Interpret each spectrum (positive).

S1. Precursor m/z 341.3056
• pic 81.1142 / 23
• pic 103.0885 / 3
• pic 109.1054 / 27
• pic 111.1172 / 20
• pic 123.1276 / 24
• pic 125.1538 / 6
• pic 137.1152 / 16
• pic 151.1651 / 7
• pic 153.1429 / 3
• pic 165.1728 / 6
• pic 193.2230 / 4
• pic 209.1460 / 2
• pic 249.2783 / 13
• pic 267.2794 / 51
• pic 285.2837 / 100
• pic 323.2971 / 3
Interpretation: Tentative composition C21H41O3+. tR 11.6 min.

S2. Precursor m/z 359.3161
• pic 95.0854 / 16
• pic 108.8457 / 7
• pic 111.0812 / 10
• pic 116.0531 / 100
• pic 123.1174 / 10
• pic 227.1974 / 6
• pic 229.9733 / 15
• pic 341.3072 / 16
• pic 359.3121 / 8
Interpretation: Ion formula C21H43O4+; adduct and structure open. tR 11.6 min.

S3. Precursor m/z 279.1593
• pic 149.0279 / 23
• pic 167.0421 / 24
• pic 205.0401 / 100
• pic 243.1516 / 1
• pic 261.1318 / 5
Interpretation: Tentative composition C16H23O4+. Much of the strong signal is not assigned to this ion. tR 11.7 min.

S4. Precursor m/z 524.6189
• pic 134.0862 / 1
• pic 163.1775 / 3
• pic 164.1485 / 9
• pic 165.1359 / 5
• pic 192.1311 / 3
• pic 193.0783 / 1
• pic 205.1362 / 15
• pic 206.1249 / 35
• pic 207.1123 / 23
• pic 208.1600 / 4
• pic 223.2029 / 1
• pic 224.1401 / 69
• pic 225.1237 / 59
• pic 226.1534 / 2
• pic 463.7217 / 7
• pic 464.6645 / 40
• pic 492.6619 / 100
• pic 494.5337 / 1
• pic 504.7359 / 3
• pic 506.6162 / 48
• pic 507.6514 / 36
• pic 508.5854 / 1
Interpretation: Likely inorganic or metal-containing ion. A better scan would help confirm this. tR 11.9 min.

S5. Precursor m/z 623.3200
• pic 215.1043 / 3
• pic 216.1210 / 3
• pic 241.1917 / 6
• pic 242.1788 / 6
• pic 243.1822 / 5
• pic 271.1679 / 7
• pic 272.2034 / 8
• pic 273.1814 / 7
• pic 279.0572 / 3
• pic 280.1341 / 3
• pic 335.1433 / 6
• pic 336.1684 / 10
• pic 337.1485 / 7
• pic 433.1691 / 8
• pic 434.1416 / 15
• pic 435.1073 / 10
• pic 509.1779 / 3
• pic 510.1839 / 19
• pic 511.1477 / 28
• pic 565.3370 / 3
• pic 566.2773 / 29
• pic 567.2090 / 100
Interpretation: Tentative composition C33H51O7P2+. What was isolated is the M+2 isotope of that ion. tR 12.1 min.

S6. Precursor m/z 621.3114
• pic 159.1005 / 1
• pic 215.1334 / 4
• pic 223.0686 / 1
• pic 241.2095 / 9
• pic 243.2632 / 2
• pic 271.1826 / 14
• pic 279.0882 / 5
• pic 335.1716 / 17
• pic 433.1367 / 5 C22H27O5P2+
• pic 453.0788 / 3
• pic 509.1743 / 34
• pic 565.2441 / 100 C29H43O7P2+
Interpretation: C33H51O7P2+; most likely C33H50O7P2 as [M+H]+. No structure assigned. Class: Benzene and substituted derivatives. A better scan would help confirm this. tR 12.1 min.
Chance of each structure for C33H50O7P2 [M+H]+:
CC(C)(C)c1ccc(OP2OCC3(CO2)COP(=O)(Oc2ccc(C(C)(C)C)cc2C(C)(C)C)OC3)c(C(C)(C)C)c1 (0.29)
CC(C)(C)c1ccc(OP2(=O)OCC3(CO2)COP(=O)(c2ccc(C(C)(C)C)cc2C(C)(C)C)OC3)c(C(C)(C)C)c1 (in silico) (0.03)
not listed (0.68)

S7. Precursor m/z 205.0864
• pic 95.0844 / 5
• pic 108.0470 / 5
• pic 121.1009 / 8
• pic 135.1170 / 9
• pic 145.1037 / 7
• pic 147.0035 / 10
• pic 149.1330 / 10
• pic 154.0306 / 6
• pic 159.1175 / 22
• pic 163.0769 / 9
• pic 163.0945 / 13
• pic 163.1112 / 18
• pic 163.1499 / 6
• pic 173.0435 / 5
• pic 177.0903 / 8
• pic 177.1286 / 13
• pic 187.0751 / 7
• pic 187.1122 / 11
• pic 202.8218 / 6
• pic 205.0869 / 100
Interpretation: Tentative composition C12H13O3+. A better scan would help confirm this. tR 12.3 min.

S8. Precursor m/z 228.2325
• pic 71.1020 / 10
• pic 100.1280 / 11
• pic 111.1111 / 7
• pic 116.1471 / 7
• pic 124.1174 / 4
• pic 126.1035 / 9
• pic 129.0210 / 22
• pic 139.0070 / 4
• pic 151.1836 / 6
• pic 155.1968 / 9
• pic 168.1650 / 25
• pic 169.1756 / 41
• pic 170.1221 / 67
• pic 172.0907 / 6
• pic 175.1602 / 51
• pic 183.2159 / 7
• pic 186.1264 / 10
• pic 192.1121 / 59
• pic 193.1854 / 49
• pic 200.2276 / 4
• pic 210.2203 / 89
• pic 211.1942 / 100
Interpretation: Tentative composition C14H30NO+. tR 12.4 min.

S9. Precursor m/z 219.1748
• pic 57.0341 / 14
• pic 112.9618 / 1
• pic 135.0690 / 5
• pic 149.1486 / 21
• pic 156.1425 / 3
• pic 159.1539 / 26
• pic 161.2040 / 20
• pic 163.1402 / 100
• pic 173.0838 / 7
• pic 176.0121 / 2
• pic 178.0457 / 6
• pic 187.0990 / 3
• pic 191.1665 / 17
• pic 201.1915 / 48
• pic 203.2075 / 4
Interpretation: Tentative composition C15H23O+. A better scan would help confirm this. Much of the strong signal is not assigned to this ion. tR 12.5 min.

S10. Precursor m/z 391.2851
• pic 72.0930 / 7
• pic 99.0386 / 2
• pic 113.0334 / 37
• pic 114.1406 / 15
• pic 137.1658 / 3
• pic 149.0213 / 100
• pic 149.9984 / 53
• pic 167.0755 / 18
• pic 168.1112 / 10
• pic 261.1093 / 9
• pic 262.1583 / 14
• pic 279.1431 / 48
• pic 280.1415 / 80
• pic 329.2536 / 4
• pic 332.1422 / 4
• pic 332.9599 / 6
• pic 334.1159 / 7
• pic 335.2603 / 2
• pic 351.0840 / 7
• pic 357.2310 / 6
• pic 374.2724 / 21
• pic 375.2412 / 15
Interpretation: Tentative composition C24H39O4+. Much of the strong signal is not assigned to this ion. tR 12.9 min.

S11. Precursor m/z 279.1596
• pic 91.9818 / 1
• pic 125.0941 / 1
• pic 137.0975 / 2
• pic 139.0486 / 1
• pic 149.0238 / 100 C8H5O3+
• pic 170.8758 / 1
• pic 191.1063 / 2
• pic 209.8503 / 1
• pic 227.9562 / 1
• pic 235.8150 / 1
• pic 279.1574 / 8 precursor
Interpretation: [M+H]+ of C16H22O4; a weak lead is Dibutyl phthalate, CCCCOC(=O)c1ccccc1C(=O)OCCCC or something close to it. Class: Benzene and substituted derivatives. tR 12.9 min.
Chance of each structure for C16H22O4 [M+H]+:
Dibutyl phthalate, CCCCOC(=O)c1ccccc1C(=O)OCCCC (0.51)
Diisobutyl phthalate, CC(C)COC(=O)c1ccccc1C(=O)OCC(C)C (0.07)
MEHP, CCCCC(CC)COC(=O)c1ccccc1C(=O)O (0.05)
not listed (0.37)

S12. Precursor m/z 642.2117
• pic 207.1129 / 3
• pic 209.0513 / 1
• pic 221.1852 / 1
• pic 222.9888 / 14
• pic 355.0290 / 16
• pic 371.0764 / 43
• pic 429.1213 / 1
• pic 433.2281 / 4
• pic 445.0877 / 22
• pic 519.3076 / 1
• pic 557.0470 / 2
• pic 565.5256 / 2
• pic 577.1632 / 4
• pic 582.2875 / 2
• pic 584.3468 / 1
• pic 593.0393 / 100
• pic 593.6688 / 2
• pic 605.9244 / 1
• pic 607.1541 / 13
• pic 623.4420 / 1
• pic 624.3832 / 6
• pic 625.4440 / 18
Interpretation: Likely siloxane background ion. A better scan would help confirm this. tR 13.0 min.

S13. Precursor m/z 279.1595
• pic 90.0302 / 1
• pic 93.8774 / 1
• pic 149.0237 / 100 C8H5O3+
• pic 193.2079 / 1
• pic 279.1576 / 6 precursor
Interpretation: C16H23O4+; most likely C16H22O4 as [M+H]+. No structure assigned. Class: Benzene and substituted derivatives. tR 13.3 min.
Chance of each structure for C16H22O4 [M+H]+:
Octyl hydrogen phthalate, CCCCCCCCOC(=O)c1ccccc1C(=O)O (0.30)
Diisobutyl phthalate, CC(C)COC(=O)c1ccccc1C(=O)OCC(C)C (0.05)
Dibutyl phthalate, CCCCOC(=O)c1ccccc1C(=O)OCCCC (0.05)
not listed (0.60)

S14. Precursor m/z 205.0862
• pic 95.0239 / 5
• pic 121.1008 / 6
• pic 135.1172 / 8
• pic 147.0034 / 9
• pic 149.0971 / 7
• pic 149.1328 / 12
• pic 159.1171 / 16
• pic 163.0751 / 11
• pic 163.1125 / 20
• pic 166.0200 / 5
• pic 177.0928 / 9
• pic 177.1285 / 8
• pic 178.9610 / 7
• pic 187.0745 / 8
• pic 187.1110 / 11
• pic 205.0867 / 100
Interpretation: Tentative composition C12H13O3+. A better scan would help confirm this. tR 13.3 min.

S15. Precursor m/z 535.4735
• pic 93.0698 / 6 C7H9+
• pic 95.0855 / 29 C7H11+
• pic 97.1012 / 15 C7H13+
• pic 107.0857 / 6 C8H11+
• pic 109.1013 / 33 C8H13+
• pic 111.0805 / 2 C7H11O+
• pic 111.1170 / 9 C8H15+
• pic 121.1014 / 24 C9H13+
• pic 123.1171 / 14 C9H15+
• pic 135.1172 / 20 C10H15+
• pic 137.1329 / 5 C10H17+
• pic 139.1119 / 2 C9H15O+
• pic 149.1327 / 6 C11H17+
• pic 151.1488 / 2 C11H19+
• pic 153.1275 / 2 C10H17O+
• pic 191.1798 / 12 C14H23+
• pic 209.1906 / 22 C14H25O+
• pic 235.2428 / 3 C17H31+
• pic 253.2532 / 11 C17H33O+
• pic 423.2102 / 9
• pic 479.2712 / 2
• pic 535.4735 / 100 precursor
Interpretation: Tentative composition C34H63O4+. tR 13.4 min.

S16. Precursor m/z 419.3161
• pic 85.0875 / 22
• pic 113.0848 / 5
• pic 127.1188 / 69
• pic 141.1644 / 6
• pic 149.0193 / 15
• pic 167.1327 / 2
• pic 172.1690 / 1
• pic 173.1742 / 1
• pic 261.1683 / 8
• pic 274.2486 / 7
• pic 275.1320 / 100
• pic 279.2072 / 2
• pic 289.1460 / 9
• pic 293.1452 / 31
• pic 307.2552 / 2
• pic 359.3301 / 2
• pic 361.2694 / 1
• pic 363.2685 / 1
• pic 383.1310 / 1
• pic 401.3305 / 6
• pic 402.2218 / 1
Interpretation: Tentative composition C26H43O4+. A better scan would help confirm this. Much of the strong signal is not assigned to this ion. tR 13.6 min.

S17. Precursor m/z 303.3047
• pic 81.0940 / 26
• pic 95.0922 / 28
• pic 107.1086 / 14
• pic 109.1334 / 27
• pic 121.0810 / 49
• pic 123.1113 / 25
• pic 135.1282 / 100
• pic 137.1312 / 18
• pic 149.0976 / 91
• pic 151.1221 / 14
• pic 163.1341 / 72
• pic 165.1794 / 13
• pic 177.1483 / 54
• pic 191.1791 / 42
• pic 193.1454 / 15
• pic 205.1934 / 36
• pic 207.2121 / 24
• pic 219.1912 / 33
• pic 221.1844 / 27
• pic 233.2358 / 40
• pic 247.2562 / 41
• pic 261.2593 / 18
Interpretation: Ion formula C22H39+; adduct and structure open. A better scan would help confirm this. Much of the strong signal is not assigned to this ion. tR 13.8 min.

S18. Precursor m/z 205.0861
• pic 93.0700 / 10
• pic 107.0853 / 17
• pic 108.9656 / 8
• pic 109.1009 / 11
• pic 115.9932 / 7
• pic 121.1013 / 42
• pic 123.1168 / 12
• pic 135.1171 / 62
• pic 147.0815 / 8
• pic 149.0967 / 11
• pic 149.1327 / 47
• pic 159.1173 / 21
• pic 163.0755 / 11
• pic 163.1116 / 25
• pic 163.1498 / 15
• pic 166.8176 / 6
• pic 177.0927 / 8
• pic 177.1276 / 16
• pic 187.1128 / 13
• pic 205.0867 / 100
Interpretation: Ion formula C12H13O3+; adduct and structure open. A better scan would help confirm this. tR 13.8 min.

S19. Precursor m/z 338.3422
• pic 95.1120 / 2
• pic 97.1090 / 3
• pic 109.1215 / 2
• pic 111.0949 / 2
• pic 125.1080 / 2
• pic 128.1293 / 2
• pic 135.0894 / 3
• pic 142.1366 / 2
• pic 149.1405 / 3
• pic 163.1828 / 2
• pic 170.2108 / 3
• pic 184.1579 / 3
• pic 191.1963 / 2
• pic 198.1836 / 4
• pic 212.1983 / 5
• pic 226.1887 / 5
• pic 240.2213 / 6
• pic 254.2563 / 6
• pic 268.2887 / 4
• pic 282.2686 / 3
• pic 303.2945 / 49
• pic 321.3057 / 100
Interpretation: Tentative composition C22H44NO+. tR 13.8 min.

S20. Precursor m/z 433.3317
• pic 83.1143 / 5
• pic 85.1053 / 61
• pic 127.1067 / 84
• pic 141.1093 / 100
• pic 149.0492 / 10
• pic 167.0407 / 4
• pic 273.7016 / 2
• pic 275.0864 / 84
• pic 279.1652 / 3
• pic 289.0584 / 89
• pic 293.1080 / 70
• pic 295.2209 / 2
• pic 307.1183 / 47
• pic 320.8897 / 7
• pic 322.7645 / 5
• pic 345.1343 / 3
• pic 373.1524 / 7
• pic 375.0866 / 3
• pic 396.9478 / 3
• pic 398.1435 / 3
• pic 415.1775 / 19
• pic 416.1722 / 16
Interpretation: Tentative composition C27H45O4+. A better scan would help confirm this. Much of the strong signal is not assigned to this ion. tR 13.9 min.

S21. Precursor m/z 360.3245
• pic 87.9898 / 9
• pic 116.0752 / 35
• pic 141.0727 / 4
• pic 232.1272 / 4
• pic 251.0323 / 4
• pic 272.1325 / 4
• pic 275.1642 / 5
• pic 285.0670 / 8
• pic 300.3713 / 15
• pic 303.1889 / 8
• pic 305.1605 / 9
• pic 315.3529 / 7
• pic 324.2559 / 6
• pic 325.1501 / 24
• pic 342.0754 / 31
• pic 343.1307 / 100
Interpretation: Ion formula C22H43NNaO+; adduct and structure open. Another ion of the same compound would help confirm this. tR 13.9 min.

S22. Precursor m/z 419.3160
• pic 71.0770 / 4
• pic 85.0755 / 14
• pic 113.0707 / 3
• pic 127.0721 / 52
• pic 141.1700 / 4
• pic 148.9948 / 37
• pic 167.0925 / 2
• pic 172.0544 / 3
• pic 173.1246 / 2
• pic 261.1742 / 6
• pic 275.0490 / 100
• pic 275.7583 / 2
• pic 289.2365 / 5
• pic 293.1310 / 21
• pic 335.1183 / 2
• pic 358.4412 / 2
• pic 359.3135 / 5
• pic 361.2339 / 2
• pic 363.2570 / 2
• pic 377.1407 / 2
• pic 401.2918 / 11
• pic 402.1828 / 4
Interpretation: Ion formula C26H43O4+; adduct and structure open. A better scan would help confirm this. Much of the strong signal is not assigned to this ion. tR 14.1 min.

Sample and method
Acquired on: LTQ Velos ETD
Study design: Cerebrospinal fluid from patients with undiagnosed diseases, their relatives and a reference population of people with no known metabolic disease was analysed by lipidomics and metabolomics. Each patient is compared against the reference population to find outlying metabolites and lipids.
Method: LC-MS/MS lipidomics, positive mode
Run type: pooled QC
Dataset: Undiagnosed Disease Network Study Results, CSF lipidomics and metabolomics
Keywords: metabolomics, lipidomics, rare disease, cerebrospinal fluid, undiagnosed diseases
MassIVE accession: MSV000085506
